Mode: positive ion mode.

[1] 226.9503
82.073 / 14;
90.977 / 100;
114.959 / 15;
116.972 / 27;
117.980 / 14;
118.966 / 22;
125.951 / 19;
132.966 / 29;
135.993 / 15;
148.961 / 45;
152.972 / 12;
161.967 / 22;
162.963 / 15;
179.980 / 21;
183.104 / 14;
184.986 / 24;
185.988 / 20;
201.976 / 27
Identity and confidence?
Likely inorganic or metal-containing ion. Confidence 0.65. Retention time: 14.0 min.

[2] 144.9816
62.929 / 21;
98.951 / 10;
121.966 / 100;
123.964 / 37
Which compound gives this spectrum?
Likely inorganic or metal-containing ion. Confidence 0.80. Retention time: 14.1 min.

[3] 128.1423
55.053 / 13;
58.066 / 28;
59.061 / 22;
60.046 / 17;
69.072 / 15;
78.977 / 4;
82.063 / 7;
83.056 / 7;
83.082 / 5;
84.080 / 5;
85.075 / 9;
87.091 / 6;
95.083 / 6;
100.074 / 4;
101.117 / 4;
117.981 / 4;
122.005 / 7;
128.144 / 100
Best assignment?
The ion is C8H18N+. This scan alone may not settle the call. Retention time: 14.9 min.

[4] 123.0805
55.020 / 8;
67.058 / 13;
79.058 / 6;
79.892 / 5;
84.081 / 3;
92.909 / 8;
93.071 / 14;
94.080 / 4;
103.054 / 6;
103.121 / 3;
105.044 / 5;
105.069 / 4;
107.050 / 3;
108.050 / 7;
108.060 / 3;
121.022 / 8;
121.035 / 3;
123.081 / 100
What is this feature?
Neutral losses: H2O to 105.069, CH2O to 93.071. Retention time: 15.0 min.

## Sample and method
Instrument: UHPLC-ESI-MS qTof
Run type: blank
Dataset: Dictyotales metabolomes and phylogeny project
